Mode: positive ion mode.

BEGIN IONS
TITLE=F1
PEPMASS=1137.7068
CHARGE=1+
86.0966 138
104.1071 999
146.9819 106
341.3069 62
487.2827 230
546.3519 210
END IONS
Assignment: By mass alone: 104.1071 C5H14NO+, 86.0966 C5H12N+. Possible markers: 104.1071 (choline). RT = 408 s

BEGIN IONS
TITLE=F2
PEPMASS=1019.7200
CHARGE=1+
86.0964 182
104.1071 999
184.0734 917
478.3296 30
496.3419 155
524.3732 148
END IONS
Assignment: By mass alone: 104.1071 C5H14NO+, 86.0964 C5H12N+. Possible markers: 104.1071 (choline). RT = 407 s

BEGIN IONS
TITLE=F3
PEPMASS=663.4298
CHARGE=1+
86.0967 167 C5H12N+
104.1071 999 C5H14NO+
140.0682 45 C5H11NNaO2+
146.9818 140 C2H5NaO4P+
337.2774 32
341.3032 48
487.2834 237
488.2847 34
546.3559 216
END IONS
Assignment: Tentative composition C31H65N2NaO9P+. Another ion of the same compound would help confirm this. RT = 407 s

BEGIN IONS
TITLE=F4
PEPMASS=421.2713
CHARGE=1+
51.0066 41
57.0703 238 C4H9+
69.0700 76 C5H9+
71.0857 119 C5H11+
81.0700 92 C6H9+
85.1013 47 C6H13+
90.0204 46
95.0857 193 C7H11+
98.9842 378 H4O4P+
109.1013 101 C8H13+
155.0105 999 C3H8O5P+
227.1606 49
235.2858 52
END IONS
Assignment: Tentative composition C21H42O6P+. RT = 403 s.
Structure candidates for C21H41O6P [M+H]+, most likely first: CPA(18:0/0:0), CCCCCCCCCCCCCCCCCC(=O)OCC1COP(=O)(O)O1 41%; something else 59%

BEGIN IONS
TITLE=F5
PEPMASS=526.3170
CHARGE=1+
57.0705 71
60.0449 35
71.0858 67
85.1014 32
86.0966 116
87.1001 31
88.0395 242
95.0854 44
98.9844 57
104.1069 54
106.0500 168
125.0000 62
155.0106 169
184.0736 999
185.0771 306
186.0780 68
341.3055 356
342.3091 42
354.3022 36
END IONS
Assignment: By mass alone: 106.0500 C3H8NO3+, 104.1069 C5H14NO+, 88.0395 C3H6NO2+, 86.0966 C5H12N+, 71.0858 C5H11+, 57.0705 C4H9+. RT = 401 s

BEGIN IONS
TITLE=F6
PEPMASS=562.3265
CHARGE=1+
86.0966 185 C5H12N+
104.1071 999 C5H14NO+
184.0737 33
503.2549 103 C23H45KO7P+ (loss of C3H9N)
562.3283 53 C26H54KNO7P+ (precursor)
END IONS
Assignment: Tentatively the lipid LPC 18:0 (C26H54NO7P, [M+K]+). RT = 406 s

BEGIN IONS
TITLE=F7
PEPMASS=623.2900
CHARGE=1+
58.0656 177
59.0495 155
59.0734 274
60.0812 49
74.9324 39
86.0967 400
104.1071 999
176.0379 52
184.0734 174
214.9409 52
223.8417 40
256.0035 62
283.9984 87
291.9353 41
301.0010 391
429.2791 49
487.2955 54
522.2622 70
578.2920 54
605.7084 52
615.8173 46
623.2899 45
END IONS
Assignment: By mass alone: 104.1071 C5H14NO+, 86.0967 C5H12N+, 59.0495 C3H7O+, 58.0656 C3H8N+. Possible markers: 104.1071 (choline). RT = 407 s

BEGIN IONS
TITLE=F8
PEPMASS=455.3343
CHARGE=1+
115.0366 398 C3H8NaO3+
363.2880 28 C21H40NaO3+ (loss of C3H8O3)
455.3347 999 C24H48NaO6+ (precursor)
END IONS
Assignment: Likely formula C24H48O6 ([M+Na]+, ion C24H48NaO6+). RT = 413 s

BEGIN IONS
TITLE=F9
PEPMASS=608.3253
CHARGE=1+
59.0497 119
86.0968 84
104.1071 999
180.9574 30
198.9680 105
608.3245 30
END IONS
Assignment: By mass alone: 104.1071 C5H14NO+, 86.0968 C5H12N+, 59.0497 C3H7O+. Possible markers: 104.1071 (choline). RT = 408 s

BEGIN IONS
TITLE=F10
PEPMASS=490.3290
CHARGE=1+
55.0547 58 C4H7+
56.0500 50 C3H6N+
67.0547 232 C5H7+
69.0702 163 C5H9+
70.0655 115 C4H8N+
81.0702 242 C6H9+
83.0859 43 C6H11+
84.0809 41 C5H10N+
93.0699 58 C7H9+
95.0855 247 C7H11+
98.9845 126 H4O4P+
104.1068 113 C5H14NO+
105.0701 43 C8H9+
107.0857 116 C8H11+
109.1011 120 C8H13+
121.1013 63 C9H13+
123.1169 41 C9H15+
155.0104 208 C3H8O5P+
262.8636 39
318.3156 910 C22H40N+
319.3186 146
336.3266 999 C22H42NO+
337.2760 56
337.3296 103
416.2925 59 C22H43NO4P+ (loss of C3H6O2)
431.2149 50
472.3180 379 C25H47NO5P+ (loss of H2O)
490.3291 353 C25H49NO6P+ (precursor)
END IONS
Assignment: Tentatively the lipid LPE O-20:3 (C25H48NO6P, [M+H]+). RT = 397 s

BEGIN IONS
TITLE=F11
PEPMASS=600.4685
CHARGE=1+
89.0598 999 C4H9O2+
104.1069 90
133.0861 607 C6H13O3+
177.1120 191 C8H17O4+
184.0735 213 C9H12O4+•
415.2513 115
END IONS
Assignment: [M+NH4]+ of C30H62O10; probably Polidocanol, CCCCCCCCCCCCOCCOCCOCCOCCOCCOCCOCCOCCOCCO or a near isomer. Likely class: Organooxygen compounds. RT = 411 s.
Structure candidates for C30H62O10 [M+NH4]+, most likely first: Polidocanol, CCCCCCCCCCCCOCCOCCOCCOCCOCCOCCOCCOCCOCCO 86%; something else 14%

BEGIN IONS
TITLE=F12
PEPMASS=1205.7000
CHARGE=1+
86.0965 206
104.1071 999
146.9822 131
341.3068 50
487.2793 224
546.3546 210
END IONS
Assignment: By mass alone: 104.1071 C5H14NO+, 86.0965 C5H12N+. Possible markers: 104.1071 (choline), 86.0965 (leucine or isoleucine immonium). RT = 408 s

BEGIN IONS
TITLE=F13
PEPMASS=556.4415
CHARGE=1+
59.0496 43 C3H7O+
87.0442 37
89.0598 999 C4H9O2+
133.0861 586 C6H13O3+
177.1124 175 C8H17O4+
371.2271 139 C16H35O9+
END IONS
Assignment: [M+NH4]+ of C28H58O9; probably Octaethylene glycol monododecyl ether, CCCCCCCCCCCCOCCOCCOCCOCCOCCOCCOCCOCCO or a near isomer. Likely class: Organooxygen compounds. RT = 412 s.
Structure candidates for C28H58O9 [M+NH4]+, most likely first: Octaethylene glycol monododecyl ether, CCCCCCCCCCCCOCCOCCOCCOCCOCCOCCOCCOCCO 74%; something else 26%

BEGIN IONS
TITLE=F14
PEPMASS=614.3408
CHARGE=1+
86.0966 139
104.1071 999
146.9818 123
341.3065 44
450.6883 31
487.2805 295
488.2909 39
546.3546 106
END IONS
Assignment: By mass alone: 104.1071 C5H14NO+, 86.0966 C5H12N+. Possible markers: 104.1071 (choline). RT = 405 s

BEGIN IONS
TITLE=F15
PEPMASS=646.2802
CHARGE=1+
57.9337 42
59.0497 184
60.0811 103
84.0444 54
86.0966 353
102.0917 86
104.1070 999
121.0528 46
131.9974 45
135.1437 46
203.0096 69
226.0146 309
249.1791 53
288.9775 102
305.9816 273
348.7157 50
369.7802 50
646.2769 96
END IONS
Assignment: By mass alone: 104.1070 C5H14NO+, 102.0917 C5H12NO+, 86.0966 C5H12N+, 84.0444 C4H6NO+, 60.0811 C3H10N+, 59.0497 C3H7O+. Possible markers: 104.1070 (choline), 86.0966 (leucine or isoleucine immonium). RT = 406 s

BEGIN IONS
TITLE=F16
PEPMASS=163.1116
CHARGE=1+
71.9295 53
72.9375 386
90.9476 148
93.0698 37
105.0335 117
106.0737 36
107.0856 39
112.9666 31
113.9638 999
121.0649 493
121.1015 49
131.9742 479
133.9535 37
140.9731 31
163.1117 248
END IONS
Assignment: Tentative composition C11H15O+. Some main peaks are unassigned, so the spectrum may be mixed. RT = 399 s

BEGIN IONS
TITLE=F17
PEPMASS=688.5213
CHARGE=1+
57.0570 31
59.0497 80 C3H7O+
86.0965 70
87.0442 84 C4H7O2+
89.0599 999 C4H9O2+
125.9327 42
133.0862 465 C6H13O3+
177.1121 169 C8H17O4+
189.0976 44
218.1965 40
636.9599 48
END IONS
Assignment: Tentatively CCCCCCCCCCCCOCCOCCOCCOCCOCCOCCOCCOCCOCCOCCOCCO or a related isomer (C34H70O12, [M+NH4]+). Likely class: Organooxygen compounds. RT = 410 s.
Structure candidates for C34H70O12 [M+NH4]+, most likely first: CCCCCCCCCCCCOCCOCCOCCOCCOCCOCCOCCOCCOCCOCCOCCO 67%; something else 33%

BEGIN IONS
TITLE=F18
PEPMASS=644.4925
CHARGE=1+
59.0496 80 C3H7O+
87.0444 35
89.0598 999 C4H9O2+
133.0860 584 C6H13O3+
177.1125 156 C8H17O4+
459.2801 42 C20H43O11+
END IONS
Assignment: Likely formula C32H66O11 ([M+NH4]+, ion C32H70NO11+). Likely class: Organooxygen compounds. RT = 410 s.
Structure candidates for C32H66O11 [M+NH4]+, most likely first: CCCCCCCCCCCCOCCOCCOCCOCCOCCOCCOCCOCCOCCOCCO 37%; CC(C)CC(C)CC(CC(C)C)OCCOCCOCCOCCOCCOCCOCCOCCOCCOCCO 6%; CCCCCCCCCCC(C)OCCOCCOCCOCCOCCOCCOCCOCCOCCOCCO (in silico) 4%; something else 53%

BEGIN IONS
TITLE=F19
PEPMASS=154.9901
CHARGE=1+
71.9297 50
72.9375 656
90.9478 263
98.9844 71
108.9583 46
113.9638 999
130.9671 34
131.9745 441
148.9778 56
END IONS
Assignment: Likely inorganic or metal-containing ion. RT = 404 s

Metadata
Sample origin: Mus musculus
MS platform: Q Exactive
Preparation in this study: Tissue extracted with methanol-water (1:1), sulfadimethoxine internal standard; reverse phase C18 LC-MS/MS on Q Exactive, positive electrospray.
Material: colon
Extract: methanol-water (1:1)
Method: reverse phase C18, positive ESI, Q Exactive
Data set: ABX 3D Mouse Plates 1-16
Keywords: 3DMouse
